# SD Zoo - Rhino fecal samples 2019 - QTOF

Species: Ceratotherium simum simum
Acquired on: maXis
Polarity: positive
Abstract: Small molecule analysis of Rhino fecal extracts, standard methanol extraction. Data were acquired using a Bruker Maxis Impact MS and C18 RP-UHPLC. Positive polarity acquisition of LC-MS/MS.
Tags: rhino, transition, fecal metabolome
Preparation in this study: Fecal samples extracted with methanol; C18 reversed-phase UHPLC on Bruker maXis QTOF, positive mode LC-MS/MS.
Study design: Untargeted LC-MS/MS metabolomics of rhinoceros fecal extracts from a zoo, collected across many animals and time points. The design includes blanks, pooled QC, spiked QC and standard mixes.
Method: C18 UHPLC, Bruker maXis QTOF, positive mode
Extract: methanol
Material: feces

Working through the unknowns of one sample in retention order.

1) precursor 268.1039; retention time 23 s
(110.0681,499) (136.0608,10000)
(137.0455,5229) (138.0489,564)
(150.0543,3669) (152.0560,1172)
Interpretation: [M+H]+ of C10H13N5O4; best candidate, uncertain: Adenosine, Nc1ncnc2c1ncn2C1OC(CO)C(O)C1O. Class: Purine nucleosides.
Chance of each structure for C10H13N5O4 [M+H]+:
Adenosine, Nc1ncnc2c1ncn2C1OC(CO)C(O)C1O: 0.64
2'-Deoxyguanosine, N=c1nc(O)c2ncn(C3CC(O)C(CO)O3)c2[nH]1: 0.03
something else: 0.33
Peak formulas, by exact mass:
136.0608 = C5H6N5+ (loss of C5H8O4)
137.0455 = C5H5N4O+ (loss of C5H9NO3)
150.0543 = C8H8NO2+ (loss of C2H6N4O2)

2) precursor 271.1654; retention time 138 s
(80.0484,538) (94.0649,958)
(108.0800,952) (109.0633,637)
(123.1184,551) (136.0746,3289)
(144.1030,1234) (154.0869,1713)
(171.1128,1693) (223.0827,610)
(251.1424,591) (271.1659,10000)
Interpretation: Low-mass fragments fit 108.0800 C7H10N+, 94.0649 C6H8N+, 80.0484 C5H6N+. No confident formula. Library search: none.

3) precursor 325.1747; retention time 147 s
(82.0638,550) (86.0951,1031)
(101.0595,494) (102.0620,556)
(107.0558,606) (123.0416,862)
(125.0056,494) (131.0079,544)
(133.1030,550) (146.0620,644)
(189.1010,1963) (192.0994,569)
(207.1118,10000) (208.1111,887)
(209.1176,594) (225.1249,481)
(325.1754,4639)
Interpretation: Low-mass fragments fit 86.0951 C5H12N+. Tentative formulas, best first: C16H25N2O5+ 0.16. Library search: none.

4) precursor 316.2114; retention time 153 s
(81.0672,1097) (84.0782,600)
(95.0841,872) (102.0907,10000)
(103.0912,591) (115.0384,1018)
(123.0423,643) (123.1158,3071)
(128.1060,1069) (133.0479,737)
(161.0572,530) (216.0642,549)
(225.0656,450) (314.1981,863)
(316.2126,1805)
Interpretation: C16H30NO5+; most likely C16H29NO5 as [M+H]+. No structure assigned.
Chance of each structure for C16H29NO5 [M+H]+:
COC(=O)CCC(=O)OCCN1C(C)(C)CC(O)CC1(C)C: 0.11
CC1(C)CC(OC(=O)CCCC(=O)O)CC(C)(C)N1CCO (in silico): 0.03
COC(=O)CCC(=O)OC1CC(C)(C)N(CCO)C(C)(C)C1 (in silico): 0.03
something else: 0.83
Peak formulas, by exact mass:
95.0841 = C7H11+
102.0907 = C5H12NO+
115.0384 = C5H7O3+
123.0423 = C7H7O2+ (loss of C9H23NO3)
123.1158 = C9H15+ (loss of C7H15NO5)
128.1060 = C7H14NO+ (loss of C9H16O4)
133.0479 = C5H9O4+ (loss of C11H21NO)
161.0572 = C10H9O2+ (loss of C6H21NO3)
316.2126 = precursor

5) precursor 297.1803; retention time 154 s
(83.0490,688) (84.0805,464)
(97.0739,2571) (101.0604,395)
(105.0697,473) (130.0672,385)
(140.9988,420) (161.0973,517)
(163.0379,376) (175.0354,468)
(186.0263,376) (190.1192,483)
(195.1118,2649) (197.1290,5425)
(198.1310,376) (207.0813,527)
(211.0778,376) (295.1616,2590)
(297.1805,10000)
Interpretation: Composition C15H25N2O4+; not identified further. A better scan would help confirm this.

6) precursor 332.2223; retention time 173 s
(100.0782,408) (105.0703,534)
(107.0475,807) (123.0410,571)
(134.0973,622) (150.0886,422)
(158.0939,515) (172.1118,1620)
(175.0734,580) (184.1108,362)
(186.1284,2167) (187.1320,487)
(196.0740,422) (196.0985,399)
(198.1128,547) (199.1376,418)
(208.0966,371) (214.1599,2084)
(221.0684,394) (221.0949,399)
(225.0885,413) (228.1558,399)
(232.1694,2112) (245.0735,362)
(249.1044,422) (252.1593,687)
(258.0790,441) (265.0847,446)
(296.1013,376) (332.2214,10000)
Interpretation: Tentative composition C20H30NO3+.

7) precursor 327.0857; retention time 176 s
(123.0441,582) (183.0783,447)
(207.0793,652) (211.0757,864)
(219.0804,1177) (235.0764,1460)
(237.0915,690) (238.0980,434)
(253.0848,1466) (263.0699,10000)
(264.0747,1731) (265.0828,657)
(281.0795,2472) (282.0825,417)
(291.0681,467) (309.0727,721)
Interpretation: C18H15O6+; most likely C18H14O6 as [M+H]+. No structure assigned.
Peak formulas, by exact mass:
123.0441 = C7H7O2+
183.0783 = C13H11O+ (loss of C5H4O5)
207.0793 = C15H11O+ (loss of C3H4O5)
219.0804 = C16H11O+ (loss of C2H4O5)
253.0848 = C16H13O3+ (loss of C2H2O3)
263.0699 = C17H11O3+ (loss of CH2O2 + H2O)
265.0828 = C17H13O3+ (loss of CH2O3)
281.0795 = C17H13O4+ (loss of CH2O2)
309.0727 = C18H13O5+ (loss of H2O)

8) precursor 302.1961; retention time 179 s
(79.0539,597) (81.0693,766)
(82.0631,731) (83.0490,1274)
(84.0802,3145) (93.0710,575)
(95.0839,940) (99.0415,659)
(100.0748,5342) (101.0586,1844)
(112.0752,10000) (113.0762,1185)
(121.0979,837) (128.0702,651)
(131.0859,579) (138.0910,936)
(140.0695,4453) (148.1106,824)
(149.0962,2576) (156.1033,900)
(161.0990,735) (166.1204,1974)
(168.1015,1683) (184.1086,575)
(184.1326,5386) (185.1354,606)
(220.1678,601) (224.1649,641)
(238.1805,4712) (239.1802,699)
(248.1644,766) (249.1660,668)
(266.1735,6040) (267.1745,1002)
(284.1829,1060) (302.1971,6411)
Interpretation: Precursor loses H2O to 284.1829, 2 H2O to 266.1735. Tentative formulas, best first: C15H28NO5+ 0.84. Top candidate: [M+H]+ of C15H27NO5. If C15H28NO5+: main product ions: 284.1829 C15H26NO4+, 266.1735 C15H24NO3+, 249.1660 C12H25O5+, 248.1644 C15H22NO2+, 220.1678 C14H22NO+, 184.1326 C10H18NO2+, 168.1015 C9H14NO2+, 166.1204 C10H16NO+, 148.1106 C10H14N+, 140.0695 C7H10NO2+, 138.0910 C8H12NO+, 128.0702 C6H10NO2+, 112.0752 C6H10NO+, 101.0586 C5H9O2+, 100.0748 C5H10NO+, 95.0839 C7H11+, 84.0802 C5H10N+, 83.0490 C5H7O+, 81.0693 C6H9+, 79.0539 C6H7+. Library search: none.

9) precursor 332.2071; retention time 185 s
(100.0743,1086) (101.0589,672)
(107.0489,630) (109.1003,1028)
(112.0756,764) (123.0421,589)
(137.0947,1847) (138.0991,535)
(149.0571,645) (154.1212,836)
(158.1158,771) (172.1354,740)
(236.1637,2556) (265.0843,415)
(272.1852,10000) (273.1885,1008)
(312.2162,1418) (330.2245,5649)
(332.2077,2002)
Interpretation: Tentative composition C16H30NO6+. A better scan would help confirm this.
Peak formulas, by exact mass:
100.0743 = C5H10NO+
101.0589 = C5H9O2+
107.0489 = C7H7O+
109.1003 = C8H13+
112.0756 = C6H10NO+
123.0421 = C7H7O2+
137.0947 = C9H13O+ (loss of C7H17NO5)
154.1212 = C9H16NO+ (loss of C7H14O5)
158.1158 = C8H16NO2+ (loss of C8H14O4)
236.1637 = C14H22NO2+ (loss of C2H8O4)
272.1852 = C14H26NO4+ (loss of C2H4O2)
332.2077 = precursor

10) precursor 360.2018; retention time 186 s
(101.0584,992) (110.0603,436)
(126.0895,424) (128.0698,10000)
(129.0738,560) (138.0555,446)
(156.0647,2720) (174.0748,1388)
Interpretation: C17H30NO7+; most likely C17H29NO7 as [M+H]+. No structure assigned.
Peak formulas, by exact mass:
101.0584 = C5H9O2+
110.0603 = C6H8NO+
126.0895 = C7H12NO+
128.0698 = C6H10NO2+
156.0647 = C7H10NO3+
174.0748 = C7H12NO4+ (loss of C10H18O3)

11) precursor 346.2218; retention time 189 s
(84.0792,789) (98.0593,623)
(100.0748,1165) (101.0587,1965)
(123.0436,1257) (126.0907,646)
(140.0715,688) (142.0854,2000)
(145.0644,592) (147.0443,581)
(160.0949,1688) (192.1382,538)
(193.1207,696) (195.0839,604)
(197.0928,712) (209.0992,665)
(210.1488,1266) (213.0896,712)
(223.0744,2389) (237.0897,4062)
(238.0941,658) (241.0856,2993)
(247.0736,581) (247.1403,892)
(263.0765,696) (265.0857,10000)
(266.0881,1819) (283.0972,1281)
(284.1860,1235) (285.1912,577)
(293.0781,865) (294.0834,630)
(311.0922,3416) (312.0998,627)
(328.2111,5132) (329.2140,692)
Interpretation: Tentative composition C17H32NO6+. A better scan would help confirm this. Some main peaks are unassigned, so the spectrum may be mixed.

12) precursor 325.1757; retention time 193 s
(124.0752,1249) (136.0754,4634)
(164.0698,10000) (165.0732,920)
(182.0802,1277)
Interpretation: C16H25N2O5+; most likely C16H24N2O5 as [M+H]+. No structure assigned. A better scan would help confirm this.
Peak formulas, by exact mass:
124.0752 = C7H10NO+
136.0754 = C8H10NO+ (loss of C8H15NO4)
164.0698 = C9H10NO2+ (loss of C7H15NO3)
182.0802 = C9H12NO3+ (loss of C7H13NO2)

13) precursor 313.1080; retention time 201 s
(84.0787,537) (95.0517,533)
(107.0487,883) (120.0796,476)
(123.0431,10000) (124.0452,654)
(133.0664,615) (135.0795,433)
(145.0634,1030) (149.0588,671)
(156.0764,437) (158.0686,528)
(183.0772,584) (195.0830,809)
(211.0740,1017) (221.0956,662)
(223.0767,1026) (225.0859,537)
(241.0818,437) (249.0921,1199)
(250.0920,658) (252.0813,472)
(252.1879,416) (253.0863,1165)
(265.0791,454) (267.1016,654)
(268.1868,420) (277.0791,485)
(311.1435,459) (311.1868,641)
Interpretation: C18H17O5+; most likely C18H16O5 as [M+H]+. No structure assigned.
Peak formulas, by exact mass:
107.0487 = C7H7O+
123.0431 = C7H7O2+ (loss of C11H10O3)
135.0795 = C9H11O+ (loss of C9H6O4)
145.0634 = C10H9O+ (loss of C8H8O4)
149.0588 = C9H9O2+ (loss of C9H8O3)
211.0740 = C14H11O2+ (loss of C4H6O3)
221.0956 = C16H13O+ (loss of C2H4O4)
267.1016 = C17H15O3+ (loss of CH2O2)

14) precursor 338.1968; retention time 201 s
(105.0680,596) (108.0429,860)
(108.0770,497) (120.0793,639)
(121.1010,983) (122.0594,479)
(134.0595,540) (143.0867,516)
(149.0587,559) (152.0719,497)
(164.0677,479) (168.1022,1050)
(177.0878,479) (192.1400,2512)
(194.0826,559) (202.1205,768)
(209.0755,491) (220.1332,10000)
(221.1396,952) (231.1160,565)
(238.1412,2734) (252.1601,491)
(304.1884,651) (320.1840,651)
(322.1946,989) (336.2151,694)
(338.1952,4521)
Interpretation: C18H28NO5+; most likely C18H27NO5 as [M+H]+. No structure assigned. A better scan would help confirm this.
Peak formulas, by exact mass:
105.0680 = C8H9+
108.0429 = C6H6NO+
120.0793 = C8H10N+
121.1010 = C9H13+
122.0594 = C7H8NO+
134.0595 = C8H8NO+
149.0587 = C9H9O2+ (loss of C9H19NO3)
202.1205 = C13H16NO+ (loss of C5H12O4)
220.1332 = C13H18NO2+ (loss of C5H10O3)
238.1412 = C13H20NO3+ (loss of C5H8O2)
320.1840 = C18H26NO4+ (loss of H2O)
338.1952 = precursor

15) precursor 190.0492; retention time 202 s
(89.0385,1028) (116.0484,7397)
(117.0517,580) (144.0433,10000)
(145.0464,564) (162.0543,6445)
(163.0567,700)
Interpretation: Tentatively Kynurenic acid, O=C(O)c1cc(=O)c2ccccc2[nH]1 or a related isomer (C10H7NO3, [M+H]+).
Chance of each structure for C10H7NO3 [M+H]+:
Kynurenic acid, O=C(O)c1cc(=O)c2ccccc2[nH]1: 0.48
8-hydroxy-2-quinolinecarboxylic acid, O=C(O)c1ccc2cccc(O)c2n1: 0.05
something else: 0.47
Peak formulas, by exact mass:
89.0385 = C7H5+ (loss of C3H3NO3)
116.0484 = C8H6N+ (loss of C2H2O3)
144.0433 = C9H6NO+ (loss of CH2O2)
162.0543 = C9H8NO2+ (loss of CO)

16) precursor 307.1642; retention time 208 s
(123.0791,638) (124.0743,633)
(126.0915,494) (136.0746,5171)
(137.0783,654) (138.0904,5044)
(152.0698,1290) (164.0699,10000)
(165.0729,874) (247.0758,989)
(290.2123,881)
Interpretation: Tentative composition C16H23N2O4+. A better scan would help confirm this.
Peak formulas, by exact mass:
123.0791 = C8H11O+ (loss of C8H12N2O3)
124.0743 = C7H10NO+ (loss of C9H13NO3)
126.0915 = C7H12NO+ (loss of C9H11NO3)
136.0746 = C8H10NO+ (loss of C8H13NO3)
138.0904 = C8H12NO+ (loss of C8H11NO3)
152.0698 = C8H10NO2+ (loss of C8H13NO2)
164.0699 = C9H10NO2+ (loss of C7H13NO2)
